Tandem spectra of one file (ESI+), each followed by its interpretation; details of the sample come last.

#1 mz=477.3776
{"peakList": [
  {"x": 95.0870, "RelativeIntensity": 43},
  {"x": 107.0866, "RelativeIntensity": 17, "annotation": "C8H11+"},
  {"x": 109.1029, "RelativeIntensity": 37},
  {"x": 121.1027, "RelativeIntensity": 23},
  {"x": 123.1170, "RelativeIntensity": 11, "annotation": "C9H15+"},
  {"x": 127.1122, "RelativeIntensity": 10, "annotation": "C8H15O+"},
  {"x": 133.1019, "RelativeIntensity": 10, "annotation": "C10H13+"},
  {"x": 135.1178, "RelativeIntensity": 25, "annotation": "C10H15+"},
  {"x": 137.1334, "RelativeIntensity": 9, "annotation": "C10H17+"},
  {"x": 147.1176, "RelativeIntensity": 11, "annotation": "C11H15+"},
  {"x": 149.1330, "RelativeIntensity": 23, "annotation": "C11H17+"},
  {"x": 155.1429, "RelativeIntensity": 11, "annotation": "C10H19O+"},
  {"x": 163.1477, "RelativeIntensity": 11, "annotation": "C12H19+"},
  {"x": 169.1582, "RelativeIntensity": 11, "annotation": "C11H21O+"},
  {"x": 175.1483, "RelativeIntensity": 16, "annotation": "C13H19+"},
  {"x": 177.1633, "RelativeIntensity": 11, "annotation": "C13H21+"},
  {"x": 191.1799, "RelativeIntensity": 10, "annotation": "C14H23+"},
  {"x": 193.1591, "RelativeIntensity": 10, "annotation": "C13H21O+"},
  {"x": 225.1844, "RelativeIntensity": 18, "annotation": "C14H25O2+"},
  {"x": 239.2013, "RelativeIntensity": 11, "annotation": "C15H27O2+"},
  {"x": 253.2153, "RelativeIntensity": 13, "annotation": "C16H29O2+"},
  {"x": 265.2163, "RelativeIntensity": 11},
  {"x": 359.3301, "RelativeIntensity": 32, "annotation": "C25H43O+"},
  {"x": 360.3327, "RelativeIntensity": 9},
  {"x": 377.3406, "RelativeIntensity": 100, "annotation": "C25H45O2+"},
  {"x": 378.3444, "RelativeIntensity": 26},
  {"x": 405.3364, "RelativeIntensity": 15, "annotation": "C26H45O3+ (H8O4 lost)"},
  {"x": 423.3467, "RelativeIntensity": 10, "annotation": "C26H47O4+ (3 H2O lost)"}
]}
C26H53O7+; most likely C26H52O7 as [M+H]+. No structure assigned. This ion alone may not settle the call. Elutes at 314 s.

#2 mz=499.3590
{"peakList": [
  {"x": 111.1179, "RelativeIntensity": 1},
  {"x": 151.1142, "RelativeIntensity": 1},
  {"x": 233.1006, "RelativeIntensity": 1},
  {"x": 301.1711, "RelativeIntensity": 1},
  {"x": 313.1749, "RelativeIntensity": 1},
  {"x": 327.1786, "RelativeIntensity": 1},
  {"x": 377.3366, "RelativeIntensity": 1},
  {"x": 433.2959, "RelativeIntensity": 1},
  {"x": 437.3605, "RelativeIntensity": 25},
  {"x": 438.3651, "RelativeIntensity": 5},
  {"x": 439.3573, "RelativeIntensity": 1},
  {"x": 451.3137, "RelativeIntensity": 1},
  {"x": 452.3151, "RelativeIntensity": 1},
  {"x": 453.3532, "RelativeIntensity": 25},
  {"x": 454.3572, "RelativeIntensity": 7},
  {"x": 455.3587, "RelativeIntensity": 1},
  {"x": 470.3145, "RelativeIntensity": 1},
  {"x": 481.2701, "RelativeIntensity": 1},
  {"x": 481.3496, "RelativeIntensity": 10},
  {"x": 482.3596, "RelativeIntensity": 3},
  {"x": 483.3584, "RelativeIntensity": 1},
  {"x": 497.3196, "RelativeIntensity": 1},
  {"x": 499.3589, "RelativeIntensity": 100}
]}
Neutral losses: H2O to 481.3496, CH2O2 to 453.3532. Elutes at 314 s.

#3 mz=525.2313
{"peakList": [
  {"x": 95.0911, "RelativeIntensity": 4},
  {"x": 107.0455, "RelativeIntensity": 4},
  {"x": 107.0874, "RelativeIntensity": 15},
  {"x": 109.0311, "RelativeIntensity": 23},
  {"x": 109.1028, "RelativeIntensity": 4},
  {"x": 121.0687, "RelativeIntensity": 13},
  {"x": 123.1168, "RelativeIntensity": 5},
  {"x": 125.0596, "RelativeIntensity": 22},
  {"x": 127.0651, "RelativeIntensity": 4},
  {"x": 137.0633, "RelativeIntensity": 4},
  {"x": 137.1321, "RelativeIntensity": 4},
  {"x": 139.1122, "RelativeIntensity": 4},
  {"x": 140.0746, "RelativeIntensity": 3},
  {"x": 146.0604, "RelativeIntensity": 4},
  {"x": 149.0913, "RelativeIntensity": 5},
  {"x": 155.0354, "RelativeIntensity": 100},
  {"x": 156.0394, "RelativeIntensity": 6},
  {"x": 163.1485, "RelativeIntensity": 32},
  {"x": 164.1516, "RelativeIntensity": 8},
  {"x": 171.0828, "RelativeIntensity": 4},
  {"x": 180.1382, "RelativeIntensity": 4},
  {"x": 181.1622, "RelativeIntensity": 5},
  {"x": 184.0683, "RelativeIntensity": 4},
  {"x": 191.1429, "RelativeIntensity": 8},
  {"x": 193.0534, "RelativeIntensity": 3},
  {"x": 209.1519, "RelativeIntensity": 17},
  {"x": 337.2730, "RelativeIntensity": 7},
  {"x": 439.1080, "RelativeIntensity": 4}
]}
Small ions: 163.1485 C12H19+, 123.1168 C9H15+. Elutes at 341 s.

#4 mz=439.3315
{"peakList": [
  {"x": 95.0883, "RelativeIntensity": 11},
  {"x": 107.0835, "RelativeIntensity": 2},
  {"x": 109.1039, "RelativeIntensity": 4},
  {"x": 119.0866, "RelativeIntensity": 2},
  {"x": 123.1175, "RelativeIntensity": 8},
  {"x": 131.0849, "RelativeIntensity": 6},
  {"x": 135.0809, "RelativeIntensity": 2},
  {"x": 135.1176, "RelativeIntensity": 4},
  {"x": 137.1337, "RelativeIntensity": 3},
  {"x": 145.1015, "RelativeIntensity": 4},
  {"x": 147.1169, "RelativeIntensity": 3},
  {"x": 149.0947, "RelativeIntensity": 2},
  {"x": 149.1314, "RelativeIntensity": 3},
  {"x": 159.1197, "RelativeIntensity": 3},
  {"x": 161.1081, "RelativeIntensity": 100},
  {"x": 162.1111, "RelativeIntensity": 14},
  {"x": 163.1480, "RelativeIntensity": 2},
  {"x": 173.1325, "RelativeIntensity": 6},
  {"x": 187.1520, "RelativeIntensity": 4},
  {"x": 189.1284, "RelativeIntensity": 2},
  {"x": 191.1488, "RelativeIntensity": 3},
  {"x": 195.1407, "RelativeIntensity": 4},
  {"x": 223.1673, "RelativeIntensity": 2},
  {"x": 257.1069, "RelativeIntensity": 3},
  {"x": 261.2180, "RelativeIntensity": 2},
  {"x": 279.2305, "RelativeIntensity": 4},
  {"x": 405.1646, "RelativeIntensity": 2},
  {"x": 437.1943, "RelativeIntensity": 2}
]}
Small ions: 173.1325 C13H17+, 131.0849 C10H11+, 123.1175 C9H15+. Ranked ion formulas (unconfirmed): C28H43N2O2+ 0.31. Elutes at 347 s.

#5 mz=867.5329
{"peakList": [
  {"x": 256.1286, "RelativeIntensity": 24},
  {"x": 257.1321, "RelativeIntensity": 6},
  {"x": 296.1953, "RelativeIntensity": 21},
  {"x": 355.1962, "RelativeIntensity": 47, "annotation": "C15H31O9+"},
  {"x": 356.1982, "RelativeIntensity": 10},
  {"x": 369.2126, "RelativeIntensity": 10, "annotation": "C16H33O9+"},
  {"x": 381.2481, "RelativeIntensity": 37, "annotation": "C18H37O8+"},
  {"x": 382.2494, "RelativeIntensity": 7},
  {"x": 440.2499, "RelativeIntensity": 66},
  {"x": 441.2504, "RelativeIntensity": 18},
  {"x": 442.2631, "RelativeIntensity": 17},
  {"x": 454.2659, "RelativeIntensity": 27},
  {"x": 509.3086, "RelativeIntensity": 22, "annotation": "C26H46NaO8+"},
  {"x": 568.3057, "RelativeIntensity": 13},
  {"x": 612.4081, "RelativeIntensity": 20},
  {"x": 626.4217, "RelativeIntensity": 100},
  {"x": 627.4249, "RelativeIntensity": 36},
  {"x": 628.4280, "RelativeIntensity": 9},
  {"x": 648.4052, "RelativeIntensity": 6},
  {"x": 666.4178, "RelativeIntensity": 9},
  {"x": 667.3763, "RelativeIntensity": 48},
  {"x": 668.3801, "RelativeIntensity": 20},
  {"x": 669.3872, "RelativeIntensity": 10},
  {"x": 681.3888, "RelativeIntensity": 13},
  {"x": 738.4134, "RelativeIntensity": 16, "annotation": "C37H64NaO11P+•"},
  {"x": 739.4150, "RelativeIntensity": 9, "annotation": "C37H65NaO11P+"},
  {"x": 823.4673, "RelativeIntensity": 30},
  {"x": 824.4708, "RelativeIntensity": 11}
]}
Ion formula probably C45H81NaO12P+. This ion alone may not settle the call. Elutes at 384 s.

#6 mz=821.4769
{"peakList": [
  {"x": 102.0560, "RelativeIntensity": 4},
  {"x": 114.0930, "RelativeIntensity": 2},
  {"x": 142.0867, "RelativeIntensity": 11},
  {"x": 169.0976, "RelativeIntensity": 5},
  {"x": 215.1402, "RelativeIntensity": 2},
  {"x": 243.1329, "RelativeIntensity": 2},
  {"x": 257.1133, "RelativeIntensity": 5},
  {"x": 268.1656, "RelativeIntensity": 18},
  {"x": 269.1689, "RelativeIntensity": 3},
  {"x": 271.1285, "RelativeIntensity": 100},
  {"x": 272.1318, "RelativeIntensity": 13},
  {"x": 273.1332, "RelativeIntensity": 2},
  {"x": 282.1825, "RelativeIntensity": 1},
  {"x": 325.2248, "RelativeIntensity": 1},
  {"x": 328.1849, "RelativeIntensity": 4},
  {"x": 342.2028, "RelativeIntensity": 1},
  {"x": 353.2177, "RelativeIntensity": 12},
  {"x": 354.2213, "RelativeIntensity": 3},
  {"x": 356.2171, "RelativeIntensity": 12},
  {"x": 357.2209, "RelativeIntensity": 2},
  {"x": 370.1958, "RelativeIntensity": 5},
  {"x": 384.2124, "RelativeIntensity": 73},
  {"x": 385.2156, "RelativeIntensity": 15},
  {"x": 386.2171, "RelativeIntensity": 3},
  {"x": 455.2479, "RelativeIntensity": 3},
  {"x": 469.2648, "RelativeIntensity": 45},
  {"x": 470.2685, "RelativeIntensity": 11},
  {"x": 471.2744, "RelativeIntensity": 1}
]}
Small ions: 169.0976 C8H13N2O2+, 142.0867 C7H12NO2+. Elutes at 389 s.

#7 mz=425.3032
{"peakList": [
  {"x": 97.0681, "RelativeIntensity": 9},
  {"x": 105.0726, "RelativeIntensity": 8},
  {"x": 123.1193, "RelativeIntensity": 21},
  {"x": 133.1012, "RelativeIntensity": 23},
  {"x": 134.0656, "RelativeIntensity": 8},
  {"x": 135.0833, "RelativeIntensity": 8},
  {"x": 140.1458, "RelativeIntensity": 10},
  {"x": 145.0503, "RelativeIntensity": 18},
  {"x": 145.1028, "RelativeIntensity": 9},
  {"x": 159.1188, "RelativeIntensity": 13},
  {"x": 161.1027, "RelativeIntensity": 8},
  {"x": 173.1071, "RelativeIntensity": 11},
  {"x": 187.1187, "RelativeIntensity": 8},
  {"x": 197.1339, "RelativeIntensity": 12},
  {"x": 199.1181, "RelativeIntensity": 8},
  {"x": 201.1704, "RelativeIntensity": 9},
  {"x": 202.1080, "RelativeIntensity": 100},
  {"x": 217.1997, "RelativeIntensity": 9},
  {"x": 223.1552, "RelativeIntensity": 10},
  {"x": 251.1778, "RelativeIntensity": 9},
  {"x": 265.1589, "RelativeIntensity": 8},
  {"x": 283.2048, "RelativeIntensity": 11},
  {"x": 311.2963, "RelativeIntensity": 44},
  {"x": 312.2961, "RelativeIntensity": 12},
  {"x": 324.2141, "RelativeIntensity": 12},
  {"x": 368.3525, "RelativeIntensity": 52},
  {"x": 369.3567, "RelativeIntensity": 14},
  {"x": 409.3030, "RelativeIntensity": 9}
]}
Small ions: 173.1071 C11H13N2+, 133.1012 C10H13+. Elutes at 413 s.

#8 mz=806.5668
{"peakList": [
  {"x": 95.0866, "RelativeIntensity": 3},
  {"x": 109.1017, "RelativeIntensity": 3},
  {"x": 146.9823, "RelativeIntensity": 100, "annotation": "C2H5NaO4P+"},
  {"x": 147.9868, "RelativeIntensity": 2},
  {"x": 149.1336, "RelativeIntensity": 2},
  {"x": 164.9922, "RelativeIntensity": 9, "annotation": "C2H7NaO5P+"},
  {"x": 184.0740, "RelativeIntensity": 5},
  {"x": 263.2382, "RelativeIntensity": 3},
  {"x": 265.2516, "RelativeIntensity": 6},
  {"x": 331.2150, "RelativeIntensity": 2},
  {"x": 465.2352, "RelativeIntensity": 6},
  {"x": 467.2461, "RelativeIntensity": 3},
  {"x": 502.3245, "RelativeIntensity": 2},
  {"x": 599.5009, "RelativeIntensity": 3},
  {"x": 601.5190, "RelativeIntensity": 27},
  {"x": 602.5195, "RelativeIntensity": 7},
  {"x": 603.5349, "RelativeIntensity": 2},
  {"x": 621.4832, "RelativeIntensity": 7},
  {"x": 622.4838, "RelativeIntensity": 3},
  {"x": 623.5008, "RelativeIntensity": 71},
  {"x": 624.5006, "RelativeIntensity": 30},
  {"x": 625.4988, "RelativeIntensity": 6},
  {"x": 745.4748, "RelativeIntensity": 3},
  {"x": 747.4951, "RelativeIntensity": 39, "annotation": "C41H73NaO8P+ (C3H9N lost)"},
  {"x": 748.4942, "RelativeIntensity": 18, "annotation": "C40H72NNaO8P+ (C4H10 lost)"},
  {"x": 749.4951, "RelativeIntensity": 4},
  {"x": 804.5403, "RelativeIntensity": 3},
  {"x": 806.5675, "RelativeIntensity": 42, "annotation": "C44H82NNaO8P+ (precursor)"}
]}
Ion formula probably C44H82NNaO8P+. Elutes at 462 s.

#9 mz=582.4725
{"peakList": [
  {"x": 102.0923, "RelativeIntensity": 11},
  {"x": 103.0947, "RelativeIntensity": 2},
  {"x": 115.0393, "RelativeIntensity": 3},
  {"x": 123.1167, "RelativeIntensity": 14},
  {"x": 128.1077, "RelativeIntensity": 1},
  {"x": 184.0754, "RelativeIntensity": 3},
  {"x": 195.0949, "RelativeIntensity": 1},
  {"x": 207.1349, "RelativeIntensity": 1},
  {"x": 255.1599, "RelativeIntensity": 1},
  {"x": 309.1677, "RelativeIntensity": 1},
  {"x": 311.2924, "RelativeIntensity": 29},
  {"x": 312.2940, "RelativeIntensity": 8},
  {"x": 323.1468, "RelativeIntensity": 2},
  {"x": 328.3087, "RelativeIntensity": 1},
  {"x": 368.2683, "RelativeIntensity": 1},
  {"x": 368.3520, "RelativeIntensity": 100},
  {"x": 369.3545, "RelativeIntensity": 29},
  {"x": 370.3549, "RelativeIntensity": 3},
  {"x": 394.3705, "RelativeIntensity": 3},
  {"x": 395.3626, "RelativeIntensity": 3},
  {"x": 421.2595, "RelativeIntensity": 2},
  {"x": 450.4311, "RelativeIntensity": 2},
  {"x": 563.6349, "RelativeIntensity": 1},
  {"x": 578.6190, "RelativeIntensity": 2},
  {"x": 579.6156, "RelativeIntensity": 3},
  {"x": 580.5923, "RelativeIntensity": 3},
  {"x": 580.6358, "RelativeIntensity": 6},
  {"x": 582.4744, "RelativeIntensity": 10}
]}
Small ions: 123.1167 C9H15+, 102.0923 C5H12NO+. Elutes at 466 s.

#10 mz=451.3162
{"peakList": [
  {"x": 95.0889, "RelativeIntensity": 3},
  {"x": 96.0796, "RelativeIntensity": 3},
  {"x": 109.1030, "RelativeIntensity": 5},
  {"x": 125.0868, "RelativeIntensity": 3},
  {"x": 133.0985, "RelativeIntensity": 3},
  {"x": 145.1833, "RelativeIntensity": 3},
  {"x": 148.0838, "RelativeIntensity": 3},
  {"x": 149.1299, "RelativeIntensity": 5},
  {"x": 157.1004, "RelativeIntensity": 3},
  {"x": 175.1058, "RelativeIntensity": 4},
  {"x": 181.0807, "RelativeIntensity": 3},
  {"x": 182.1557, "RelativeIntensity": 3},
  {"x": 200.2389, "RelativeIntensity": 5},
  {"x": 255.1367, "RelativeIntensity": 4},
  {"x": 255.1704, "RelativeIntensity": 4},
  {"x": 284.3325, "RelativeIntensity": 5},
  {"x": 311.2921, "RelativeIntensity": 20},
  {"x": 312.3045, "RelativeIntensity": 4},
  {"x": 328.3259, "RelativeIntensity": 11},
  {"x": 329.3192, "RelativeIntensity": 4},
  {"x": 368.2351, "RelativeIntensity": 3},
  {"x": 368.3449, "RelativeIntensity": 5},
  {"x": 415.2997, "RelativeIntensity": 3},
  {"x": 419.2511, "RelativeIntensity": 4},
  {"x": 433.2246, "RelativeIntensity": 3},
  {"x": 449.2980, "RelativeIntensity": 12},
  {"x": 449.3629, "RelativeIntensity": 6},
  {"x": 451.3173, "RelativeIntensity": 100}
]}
Ion formula probably C28H44NaO3+. This ion alone may not settle the call. Elutes at 467 s.

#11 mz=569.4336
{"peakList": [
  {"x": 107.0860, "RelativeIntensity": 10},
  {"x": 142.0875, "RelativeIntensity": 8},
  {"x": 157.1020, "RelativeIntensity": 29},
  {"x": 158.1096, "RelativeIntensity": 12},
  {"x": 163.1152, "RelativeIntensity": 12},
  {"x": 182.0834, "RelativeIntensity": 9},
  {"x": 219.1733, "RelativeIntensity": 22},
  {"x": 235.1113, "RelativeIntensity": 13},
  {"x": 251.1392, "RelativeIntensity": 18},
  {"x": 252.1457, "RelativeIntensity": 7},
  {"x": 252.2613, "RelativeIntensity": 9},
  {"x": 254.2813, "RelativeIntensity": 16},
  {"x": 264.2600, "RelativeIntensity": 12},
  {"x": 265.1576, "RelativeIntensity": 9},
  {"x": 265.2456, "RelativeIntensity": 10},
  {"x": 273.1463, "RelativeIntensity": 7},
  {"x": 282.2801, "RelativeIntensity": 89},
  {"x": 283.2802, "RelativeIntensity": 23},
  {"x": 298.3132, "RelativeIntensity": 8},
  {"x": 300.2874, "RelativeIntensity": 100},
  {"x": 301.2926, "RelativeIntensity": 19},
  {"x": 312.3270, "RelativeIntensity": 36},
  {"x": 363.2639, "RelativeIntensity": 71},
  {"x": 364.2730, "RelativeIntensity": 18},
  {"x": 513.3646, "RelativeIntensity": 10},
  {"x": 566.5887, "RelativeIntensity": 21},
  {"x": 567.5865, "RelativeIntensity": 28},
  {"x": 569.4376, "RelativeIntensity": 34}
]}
Small ions: 157.1020 C12H13+, 107.0860 C8H11+. Elutes at 495 s.

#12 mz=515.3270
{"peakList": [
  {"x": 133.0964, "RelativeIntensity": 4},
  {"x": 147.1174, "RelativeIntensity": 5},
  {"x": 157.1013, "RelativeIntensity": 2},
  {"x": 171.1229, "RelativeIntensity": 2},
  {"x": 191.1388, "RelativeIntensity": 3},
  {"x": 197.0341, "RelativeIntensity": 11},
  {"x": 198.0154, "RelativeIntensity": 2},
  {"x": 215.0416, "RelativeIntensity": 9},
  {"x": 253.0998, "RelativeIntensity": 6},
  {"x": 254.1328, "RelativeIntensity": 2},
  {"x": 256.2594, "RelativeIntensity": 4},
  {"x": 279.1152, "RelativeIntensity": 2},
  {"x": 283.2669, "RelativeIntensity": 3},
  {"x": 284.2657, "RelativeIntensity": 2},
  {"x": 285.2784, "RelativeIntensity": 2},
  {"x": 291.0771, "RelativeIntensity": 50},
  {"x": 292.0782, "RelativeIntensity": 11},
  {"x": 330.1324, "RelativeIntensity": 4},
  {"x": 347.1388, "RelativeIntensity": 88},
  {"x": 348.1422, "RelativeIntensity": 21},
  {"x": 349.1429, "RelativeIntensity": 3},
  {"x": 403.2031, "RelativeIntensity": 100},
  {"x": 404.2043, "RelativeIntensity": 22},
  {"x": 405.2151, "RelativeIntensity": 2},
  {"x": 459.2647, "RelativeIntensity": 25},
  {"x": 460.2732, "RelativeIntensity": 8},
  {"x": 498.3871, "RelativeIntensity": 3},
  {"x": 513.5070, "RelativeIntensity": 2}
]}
Neutral losses: C4H8 to 459.2647. Small ions: 147.1174 C11H15+. Elutes at 496 s.

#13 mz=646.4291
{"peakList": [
  {"x": 150.1285, "RelativeIntensity": 3, "annotation": "C10H16N+"},
  {"x": 189.1280, "RelativeIntensity": 5, "annotation": "C13H17O+"},
  {"x": 190.1608, "RelativeIntensity": 3},
  {"x": 216.1034, "RelativeIntensity": 5, "annotation": "C13H14NO2+"},
  {"x": 216.1387, "RelativeIntensity": 19, "annotation": "C14H18NO+"},
  {"x": 217.1141, "RelativeIntensity": 3},
  {"x": 234.1473, "RelativeIntensity": 19, "annotation": "C12H21NNaO2+"},
  {"x": 235.1531, "RelativeIntensity": 3},
  {"x": 244.1376, "RelativeIntensity": 10},
  {"x": 260.1223, "RelativeIntensity": 3},
  {"x": 262.1447, "RelativeIntensity": 19, "annotation": "C15H20NO3+"},
  {"x": 280.1527, "RelativeIntensity": 46, "annotation": "C13H23NNaO4+"},
  {"x": 298.1671, "RelativeIntensity": 6, "annotation": "C15H24NO5+"},
  {"x": 302.1356, "RelativeIntensity": 5, "annotation": "C15H21NNaO4+"},
  {"x": 305.1736, "RelativeIntensity": 3},
  {"x": 340.3906, "RelativeIntensity": 7},
  {"x": 391.2084, "RelativeIntensity": 3, "annotation": "C20H32NaO6+"},
  {"x": 414.2646, "RelativeIntensity": 12, "annotation": "C23H37NNaO4+"},
  {"x": 474.2821, "RelativeIntensity": 21, "annotation": "C25H41NNaO6+"},
  {"x": 526.3840, "RelativeIntensity": 9},
  {"x": 534.2960, "RelativeIntensity": 8},
  {"x": 535.3091, "RelativeIntensity": 5},
  {"x": 584.3909, "RelativeIntensity": 5, "annotation": "C33H55NNaO6+ (C2H6O2 lost)"},
  {"x": 585.3826, "RelativeIntensity": 4},
  {"x": 586.4064, "RelativeIntensity": 24, "annotation": "C33H57NNaO6+ (C2H4O2 lost)"},
  {"x": 587.4156, "RelativeIntensity": 11, "annotation": "C33H58NNaO6+•"},
  {"x": 588.4124, "RelativeIntensity": 8},
  {"x": 646.4291, "RelativeIntensity": 100, "annotation": "C35H61NNaO8+ (precursor)"}
]}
Ion formula probably C35H61NNaO8+. Elutes at 500 s.

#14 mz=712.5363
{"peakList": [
  {"x": 95.0835, "RelativeIntensity": 12},
  {"x": 123.1191, "RelativeIntensity": 7},
  {"x": 135.1133, "RelativeIntensity": 7},
  {"x": 139.1106, "RelativeIntensity": 6},
  {"x": 160.1181, "RelativeIntensity": 6},
  {"x": 161.1309, "RelativeIntensity": 7},
  {"x": 179.1416, "RelativeIntensity": 6},
  {"x": 184.0767, "RelativeIntensity": 6, "annotation": "C12H10NO+"},
  {"x": 239.2325, "RelativeIntensity": 7},
  {"x": 245.2252, "RelativeIntensity": 11},
  {"x": 252.2323, "RelativeIntensity": 16, "annotation": "C16H30NO+"},
  {"x": 262.2523, "RelativeIntensity": 71, "annotation": "C18H32N+"},
  {"x": 263.2560, "RelativeIntensity": 25},
  {"x": 280.2600, "RelativeIntensity": 17},
  {"x": 282.2763, "RelativeIntensity": 7},
  {"x": 306.2742, "RelativeIntensity": 11},
  {"x": 313.2736, "RelativeIntensity": 6, "annotation": "C19H37O3+"},
  {"x": 337.2736, "RelativeIntensity": 13, "annotation": "C21H37O3+"},
  {"x": 468.4509, "RelativeIntensity": 7},
  {"x": 474.3816, "RelativeIntensity": 8, "annotation": "C26H52NO6+"},
  {"x": 484.4431, "RelativeIntensity": 12},
  {"x": 496.4478, "RelativeIntensity": 7},
  {"x": 514.4645, "RelativeIntensity": 11, "annotation": "C34H60NO2+"},
  {"x": 575.5039, "RelativeIntensity": 100, "annotation": "C37H67O4+"},
  {"x": 576.5101, "RelativeIntensity": 6},
  {"x": 709.5786, "RelativeIntensity": 6},
  {"x": 710.5930, "RelativeIntensity": 6},
  {"x": 712.5339, "RelativeIntensity": 8, "annotation": "C40H74NO9+ (precursor)"}
]}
Ion formula probably C40H74NO9+. Elutes at 510 s.

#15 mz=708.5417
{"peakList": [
  {"x": 105.0734, "RelativeIntensity": 8},
  {"x": 121.1049, "RelativeIntensity": 7},
  {"x": 135.1209, "RelativeIntensity": 6},
  {"x": 137.1331, "RelativeIntensity": 8, "annotation": "C10H17+"},
  {"x": 149.1320, "RelativeIntensity": 6, "annotation": "C11H17+"},
  {"x": 235.2050, "RelativeIntensity": 13, "annotation": "C16H27O+"},
  {"x": 252.2319, "RelativeIntensity": 23, "annotation": "C16H30NO+"},
  {"x": 257.2236, "RelativeIntensity": 9},
  {"x": 259.2425, "RelativeIntensity": 22, "annotation": "C19H31+"},
  {"x": 260.2430, "RelativeIntensity": 7},
  {"x": 276.2684, "RelativeIntensity": 100, "annotation": "C19H34N+"},
  {"x": 277.2088, "RelativeIntensity": 7},
  {"x": 277.2721, "RelativeIntensity": 18},
  {"x": 278.2746, "RelativeIntensity": 6},
  {"x": 294.2770, "RelativeIntensity": 17},
  {"x": 303.2864, "RelativeIntensity": 6},
  {"x": 318.2815, "RelativeIntensity": 10, "annotation": "C21H36NO+"},
  {"x": 325.2202, "RelativeIntensity": 9},
  {"x": 348.2938, "RelativeIntensity": 13},
  {"x": 366.2999, "RelativeIntensity": 7, "annotation": "C22H40NO3+"},
  {"x": 474.3728, "RelativeIntensity": 9},
  {"x": 482.4671, "RelativeIntensity": 16},
  {"x": 498.4645, "RelativeIntensity": 8},
  {"x": 499.4772, "RelativeIntensity": 6},
  {"x": 510.4671, "RelativeIntensity": 27, "annotation": "C35H60NO+"},
  {"x": 511.4673, "RelativeIntensity": 19},
  {"x": 528.4736, "RelativeIntensity": 18},
  {"x": 665.4816, "RelativeIntensity": 6}
]}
A weak lead: HexCer 35:4;O2, C41H73NO8, [M+H]+. Elutes at 517 s.

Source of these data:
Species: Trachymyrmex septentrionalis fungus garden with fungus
MS platform: maXis
Sample metadata: extract: dichloromethane-methanol 2:1; strain: JKS1884; method: C18 reverse phase, ESI positive, maXis Q-TOF; material: fungus garden
Title: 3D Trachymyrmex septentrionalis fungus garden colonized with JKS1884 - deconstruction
